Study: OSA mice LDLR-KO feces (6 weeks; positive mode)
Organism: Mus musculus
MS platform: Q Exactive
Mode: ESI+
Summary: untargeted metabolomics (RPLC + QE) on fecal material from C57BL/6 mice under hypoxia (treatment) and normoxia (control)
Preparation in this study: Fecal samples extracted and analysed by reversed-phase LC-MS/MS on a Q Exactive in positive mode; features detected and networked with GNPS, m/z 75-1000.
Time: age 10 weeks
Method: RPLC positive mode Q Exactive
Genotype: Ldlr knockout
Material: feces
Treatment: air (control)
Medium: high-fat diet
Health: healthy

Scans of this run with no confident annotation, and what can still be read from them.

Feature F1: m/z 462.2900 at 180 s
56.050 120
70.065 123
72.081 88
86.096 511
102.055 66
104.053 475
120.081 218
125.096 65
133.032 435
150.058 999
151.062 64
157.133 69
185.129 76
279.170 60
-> Tentative composition C23H44NO6S+. This scan alone may not settle the call.

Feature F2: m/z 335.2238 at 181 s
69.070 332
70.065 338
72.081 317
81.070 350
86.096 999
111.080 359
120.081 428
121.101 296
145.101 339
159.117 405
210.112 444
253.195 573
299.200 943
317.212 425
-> Losses from the precursor: H2O to 317.212. Low-mass fragments fit 159.117 C12H15+, 120.081 C8H10N+, 86.096 C5H12N+. Possible markers: 120.081 (phenylalanine immonium), 86.096 (leucine or isoleucine immonium).

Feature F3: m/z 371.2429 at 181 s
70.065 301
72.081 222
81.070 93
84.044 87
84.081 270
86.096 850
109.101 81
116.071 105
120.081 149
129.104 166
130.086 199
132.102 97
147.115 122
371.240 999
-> Low-mass fragments fit 86.096 C5H12N+, 84.081 C5H10N+, 70.065 C4H8N+. Possible markers: 86.096 (leucine or isoleucine immonium), 84.081 (lysine or pipecolate immonium), 70.065 (proline immonium).

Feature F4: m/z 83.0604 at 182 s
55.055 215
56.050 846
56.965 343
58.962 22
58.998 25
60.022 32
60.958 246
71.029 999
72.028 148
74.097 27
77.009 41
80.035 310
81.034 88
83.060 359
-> Losses from the precursor: HCN to 56.050. Ion formula C4H7N2+; adduct and structure open. This scan alone may not settle the call. Some main peaks are unassigned, so the spectrum may be mixed.

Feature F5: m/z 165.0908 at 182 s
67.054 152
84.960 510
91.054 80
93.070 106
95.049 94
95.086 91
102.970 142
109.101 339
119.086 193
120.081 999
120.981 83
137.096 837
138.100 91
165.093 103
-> Losses from the precursor: CO to 137.096, CH2O2 to 119.086. Low-mass fragments fit 120.081 C8H10N+, 119.086 C9H11+, 109.101 C8H13+. Possible markers: 120.081 (phenylalanine immonium).

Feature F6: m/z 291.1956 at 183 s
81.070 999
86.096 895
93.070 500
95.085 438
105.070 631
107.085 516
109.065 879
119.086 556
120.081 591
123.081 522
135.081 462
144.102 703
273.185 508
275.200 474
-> Losses from the precursor: H2O to 273.185. Low-mass fragments fit 105.070 C8H9+, 86.096 C5H12N+, 81.070 C6H9+. Possible markers: 86.096 (leucine or isoleucine immonium).

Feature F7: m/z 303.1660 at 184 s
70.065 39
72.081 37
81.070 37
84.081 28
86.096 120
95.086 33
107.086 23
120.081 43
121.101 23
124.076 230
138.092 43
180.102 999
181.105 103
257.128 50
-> Tentative composition C12H23N4O5+. May be an in-source fragment.

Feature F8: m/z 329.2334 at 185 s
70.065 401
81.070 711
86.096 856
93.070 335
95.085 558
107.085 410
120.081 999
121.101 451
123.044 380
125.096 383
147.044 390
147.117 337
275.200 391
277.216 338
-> Losses from the precursor: 3 H2O to 275.200. Low-mass fragments fit 120.081 C8H10N+, 86.096 C5H12N+, 81.070 C6H9+. Possible markers: 120.081 (phenylalanine immonium), 86.096 (leucine or isoleucine immonium). Tentative formulas, best first: C19H29N4O+ (100% of fragment height).

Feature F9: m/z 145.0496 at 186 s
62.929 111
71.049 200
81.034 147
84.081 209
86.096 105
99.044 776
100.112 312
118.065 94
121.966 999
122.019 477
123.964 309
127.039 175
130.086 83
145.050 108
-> Losses from the precursor: H2O to 127.039, CH2O2 to 99.044, CH2O2 + H2O to 81.034, C2H2O3 to 71.049.

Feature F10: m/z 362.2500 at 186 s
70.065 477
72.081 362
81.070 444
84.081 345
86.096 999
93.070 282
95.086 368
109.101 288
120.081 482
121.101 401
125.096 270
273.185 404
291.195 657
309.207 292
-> Tentative composition C18H36NO6+. This scan alone may not settle the call.

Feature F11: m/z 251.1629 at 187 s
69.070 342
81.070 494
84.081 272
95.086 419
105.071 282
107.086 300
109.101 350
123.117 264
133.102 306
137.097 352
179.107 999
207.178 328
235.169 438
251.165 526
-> Low-mass fragments fit 109.101 C8H13+, 95.086 C7H11+, 81.070 C6H9+.

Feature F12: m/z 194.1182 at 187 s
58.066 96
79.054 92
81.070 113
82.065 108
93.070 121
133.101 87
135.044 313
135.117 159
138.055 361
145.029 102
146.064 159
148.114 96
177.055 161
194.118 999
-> Losses from the precursor: CH2O2 to 148.114, C4H8 to 138.055, C3H9N to 135.044. Assigned ions: 138.055 C7H8NO2+, 135.044 C8H7O2+. Tentative composition C11H16NO2+.

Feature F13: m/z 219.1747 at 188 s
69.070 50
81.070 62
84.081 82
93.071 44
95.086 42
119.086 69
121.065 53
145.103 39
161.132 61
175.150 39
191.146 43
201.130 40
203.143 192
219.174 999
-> Low-mass fragments fit 119.086 C9H11+, 81.070 C6H9+, 69.070 C5H9+.

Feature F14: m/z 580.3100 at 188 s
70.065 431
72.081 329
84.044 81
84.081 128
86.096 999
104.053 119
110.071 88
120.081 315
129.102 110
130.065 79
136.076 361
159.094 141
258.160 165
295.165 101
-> Low-mass fragments fit 86.096 C5H12N+, 72.081 C4H10N+, 70.065 C4H8N+. Possible markers: 86.096 (leucine or isoleucine immonium), 70.065 (proline immonium).

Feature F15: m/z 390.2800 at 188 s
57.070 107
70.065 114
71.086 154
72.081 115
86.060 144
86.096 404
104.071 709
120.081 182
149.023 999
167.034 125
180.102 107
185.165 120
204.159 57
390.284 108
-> Low-mass fragments fit 120.081 C8H10N+, 104.071 C4H10NO2+, 86.096 C5H12N+. Possible markers: 120.081 (phenylalanine immonium), 86.096 (leucine or isoleucine immonium).

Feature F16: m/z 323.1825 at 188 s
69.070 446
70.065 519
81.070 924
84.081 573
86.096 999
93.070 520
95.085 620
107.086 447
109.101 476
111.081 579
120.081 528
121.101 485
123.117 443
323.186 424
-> Low-mass fragments fit 95.085 C7H11+, 86.096 C5H12N+, 81.070 C6H9+. Possible markers: 86.096 (leucine or isoleucine immonium). Tentative formulas, best first: C13H27N2O7+ (100% of fragment height).

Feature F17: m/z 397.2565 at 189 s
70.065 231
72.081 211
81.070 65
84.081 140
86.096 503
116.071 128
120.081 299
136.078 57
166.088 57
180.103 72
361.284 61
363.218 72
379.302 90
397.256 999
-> Low-mass fragments fit 120.081 C8H10N+, 86.096 C5H12N+, 70.065 C4H8N+. Possible markers: 120.081 (phenylalanine immonium), 86.096 (leucine or isoleucine immonium), 70.065 (proline immonium).

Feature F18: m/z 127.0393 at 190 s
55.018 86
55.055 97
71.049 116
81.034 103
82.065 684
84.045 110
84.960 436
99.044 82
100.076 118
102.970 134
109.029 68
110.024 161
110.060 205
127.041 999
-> Losses from the precursor: CO to 99.044, CH2O2 to 81.034. Low-mass fragments fit 55.055 C4H7+, 55.018 C3H3O+.

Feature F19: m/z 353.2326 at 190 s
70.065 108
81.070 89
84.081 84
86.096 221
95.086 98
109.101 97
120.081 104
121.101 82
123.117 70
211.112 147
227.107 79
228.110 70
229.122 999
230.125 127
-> Low-mass fragments fit 120.081 C8H10N+, 86.096 C5H12N+, 70.065 C4H8N+. Possible markers: 86.096 (leucine or isoleucine immonium). Tentative formulas, best first: C21H29N4O+ (87% of fragment height).

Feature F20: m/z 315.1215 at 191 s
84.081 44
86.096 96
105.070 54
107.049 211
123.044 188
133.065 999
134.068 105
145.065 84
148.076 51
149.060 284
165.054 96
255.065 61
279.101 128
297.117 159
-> Losses from the precursor: 2 H2O to 279.101. Fragment formulas: 149.060 C9H9O2+, 133.065 C9H9O+, 107.049 C7H7O+. Tentatively 6-Hydroxyenterolactone, O=C1OCC(Cc2cccc(O)c2)C1Cc1cc(O)ccc1O or a related isomer (C18H18O5, [M+H]+). Likely class: Furanoid lignans.
Ranked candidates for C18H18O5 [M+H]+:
5-Hydroxyenterolactone, O=C1OCC(Cc2cccc(O)c2)C1Cc1cc(O)cc(O)c1 0.26
4'-Hydroxyenterolactone, O=C1OCC(Cc2ccc(O)c(O)c2)C1Cc1cccc(O)c1 0.10
4-Hydroxyenterolactone, O=C1OCC(Cc2cccc(O)c2)C1Cc1ccc(O)c(O)c1 0.08
6'-Hydroxyenterolactone, O=C1OCC(Cc2cc(O)ccc2O)C1Cc1cccc(O)c1 0.04
6-Hydroxyenterolactone, O=C1OCC(Cc2cccc(O)c2)C1Cc1cc(O)ccc1O 0.04
something else 0.48

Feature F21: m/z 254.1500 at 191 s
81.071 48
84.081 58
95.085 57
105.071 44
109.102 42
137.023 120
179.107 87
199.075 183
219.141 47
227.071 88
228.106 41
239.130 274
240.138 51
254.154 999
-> Low-mass fragments fit 95.085 C7H11+, 84.081 C5H10N+, 81.071 C6H9+. Possible markers: 84.081 (lysine or pipecolate immonium).

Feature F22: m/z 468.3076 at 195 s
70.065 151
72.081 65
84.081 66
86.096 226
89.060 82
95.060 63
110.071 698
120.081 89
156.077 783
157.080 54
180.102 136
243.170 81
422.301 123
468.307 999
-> Losses from the precursor: CH2O2 to 422.301. Ion C24H42N3O6+, likely [M+H]+ of C24H41N3O6; structure open. Likely class: Carboxylic acids and derivatives. This scan alone may not settle the call.

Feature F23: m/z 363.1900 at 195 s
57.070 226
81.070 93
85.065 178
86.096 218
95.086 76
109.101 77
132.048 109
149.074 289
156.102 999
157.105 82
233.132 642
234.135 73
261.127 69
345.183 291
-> Tentative formulas, best first: C19H27N2O5+ (75% of fragment height). The first would be C19H26N2O5 as [M+H]+. Assuming C19H27N2O5+: assigned ions: 233.132 C18H17+, 156.102 C8H14NO2+.

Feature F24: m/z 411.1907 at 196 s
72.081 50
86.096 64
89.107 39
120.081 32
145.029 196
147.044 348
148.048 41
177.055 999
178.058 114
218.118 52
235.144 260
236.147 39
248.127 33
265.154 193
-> Likely COc1cc(C=CC(=O)NCCCCNC(=O)C=Cc2ccc(O)cc2)ccc1O (C23H26N2O5, [M+H]+). Likely class: Cinnamic acids and derivatives.
Ranked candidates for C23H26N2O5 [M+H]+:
COc1cc(C=CC(=O)NCCCCNC(=O)C=Cc2ccc(O)cc2)ccc1O 0.72
Coumaroyl feruloylputrescine, COc1cc(C=CC(=O)N(CCCCN)C(=O)C=Cc2ccc(O)cc2)ccc1O 0.04
something else 0.24

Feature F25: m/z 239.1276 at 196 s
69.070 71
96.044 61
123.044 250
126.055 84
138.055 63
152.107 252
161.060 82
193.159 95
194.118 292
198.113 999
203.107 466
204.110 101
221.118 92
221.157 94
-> Losses from the precursor: 2 H2O to 203.107. Tentative composition C13H19O4+. Some main peaks are unassigned, so the spectrum may be mixed.

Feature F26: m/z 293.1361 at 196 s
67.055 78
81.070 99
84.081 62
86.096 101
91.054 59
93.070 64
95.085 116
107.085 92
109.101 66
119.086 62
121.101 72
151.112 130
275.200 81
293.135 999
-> Low-mass fragments fit 95.085 C7H11+, 86.096 C5H12N+, 81.070 C6H9+. Possible markers: 86.096 (leucine or isoleucine immonium).

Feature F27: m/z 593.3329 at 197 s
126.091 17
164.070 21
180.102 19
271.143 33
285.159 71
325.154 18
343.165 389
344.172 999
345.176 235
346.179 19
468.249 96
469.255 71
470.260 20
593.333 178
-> Assigned ions: 469.255 C28H37O6+, 468.249 C26H34N3O5+, 343.165 C19H23N2O4+, 285.159 C17H21N2O2+. Ion C33H45N4O6+, likely [M+H]+ of C33H44N4O6; structure open. Likely class: Tetrapyrroles and derivatives.
Ranked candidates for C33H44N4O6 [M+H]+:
CCC1=C(C)C(Cc2[nH]c(C=C3N=C(CC4NC(=O)C(C)C4CC)C(C)=C3CCC(=O)O)c(CCC(=O)O)c2C)NC1=O (in silico) 0.16
something else 0.84

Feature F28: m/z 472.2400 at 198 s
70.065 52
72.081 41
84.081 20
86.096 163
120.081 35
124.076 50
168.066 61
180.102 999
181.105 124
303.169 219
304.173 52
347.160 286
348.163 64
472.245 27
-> Low-mass fragments fit 86.096 C5H12N+, 70.065 C4H8N+. Possible markers: 86.096 (leucine or isoleucine immonium).

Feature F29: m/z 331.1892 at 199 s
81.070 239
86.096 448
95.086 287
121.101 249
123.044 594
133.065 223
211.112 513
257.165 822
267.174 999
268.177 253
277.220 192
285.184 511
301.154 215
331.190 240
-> Losses from the precursor: CH2O2 to 285.184, CH2O2 + H2O to 267.174. Low-mass fragments fit 121.101 C9H13+, 95.086 C7H11+, 86.096 C5H12N+. Possible markers: 86.096 (leucine or isoleucine immonium).
